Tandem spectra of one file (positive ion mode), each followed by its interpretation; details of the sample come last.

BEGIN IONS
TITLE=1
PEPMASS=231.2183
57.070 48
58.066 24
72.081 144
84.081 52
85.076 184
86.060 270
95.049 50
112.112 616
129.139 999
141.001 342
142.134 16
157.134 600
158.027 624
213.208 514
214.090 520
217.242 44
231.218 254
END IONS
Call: Ion C11H27N4O+, likely [M+H]+ of C11H26N4O; structure open. A better scan would help confirm this. Estimated probability 0.89. The spectrum may be mixed. Eluted at 591 s. Energy setting: 30.
Peaks:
57.070: C4H9+
72.081: C4H10N+
84.081: C5H10N+
85.076: C4H9N2+
86.060: C4H8NO+
95.049: C6H7O+
112.112: C7H14N+
129.139: C7H17N2+
157.134: C8H17N2O+ loss of C3H10N2
213.208: C11H25N4+ loss of H2O
231.218: C11H27N4O+ precursor
Possible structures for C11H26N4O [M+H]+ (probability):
N-[3-[4-(3-aminopropylamino)butylamino]propyl]formamide, NCCCNCCCCNCCCNC=O (in silico) 13%
N-[2-[4-(3-aminopropylamino)butylamino]ethyl]acetamide, CC(=O)NCCNCCCCNCCCN 6%
other 81%

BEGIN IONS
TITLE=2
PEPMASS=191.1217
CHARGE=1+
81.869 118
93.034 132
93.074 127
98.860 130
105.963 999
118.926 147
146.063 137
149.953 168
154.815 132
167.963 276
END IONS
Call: Reads as inorganic or metal-containing ion. Estimated probability 0.80. Eluted at 583 s. Energy setting: 30.

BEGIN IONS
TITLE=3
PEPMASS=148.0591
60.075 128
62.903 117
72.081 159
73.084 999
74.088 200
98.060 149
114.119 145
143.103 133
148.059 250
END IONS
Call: By mass alone: 98.060 C5H8NO+, 72.081 C4H10N+. Formula: undetermined. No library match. The spectrum may be mixed. Eluted at 604 s. Energy setting: 30.

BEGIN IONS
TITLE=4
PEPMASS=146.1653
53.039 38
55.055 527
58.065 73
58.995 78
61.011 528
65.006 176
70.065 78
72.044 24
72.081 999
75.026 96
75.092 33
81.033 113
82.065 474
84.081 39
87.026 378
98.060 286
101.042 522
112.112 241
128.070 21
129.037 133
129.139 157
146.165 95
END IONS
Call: [M+H]+ of C7H19N3; best candidate, uncertain: spermidine, NCCCCNCCCN. Some main peaks are unassigned, so the spectrum may be mixed. The spectrum may be mixed. Eluted at 719 s. Energy setting: 30.

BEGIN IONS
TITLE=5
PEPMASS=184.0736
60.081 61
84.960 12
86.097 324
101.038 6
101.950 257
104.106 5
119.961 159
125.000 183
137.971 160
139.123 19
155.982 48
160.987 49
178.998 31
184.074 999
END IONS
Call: Phosphocholine, C[N+](C)(C)CCOP(=O)([O-])O; C5H15NO4P, [M]+. No standard was run. Eluted at 628 s. Energy setting: 30.

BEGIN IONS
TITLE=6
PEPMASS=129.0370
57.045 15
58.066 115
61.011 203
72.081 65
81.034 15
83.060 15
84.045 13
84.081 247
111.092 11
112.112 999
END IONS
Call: Formula: undetermined. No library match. The spectrum may be mixed. Eluted at 653 s. Energy setting: 30.

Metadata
Sample origin: Arabidopsis thaliana
Acquired on: Thermo Q Exactive HF hybrid Orbitrap
Run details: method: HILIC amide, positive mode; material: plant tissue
Data set: Arabidopsis Nit1 knockout metabolomics
Repository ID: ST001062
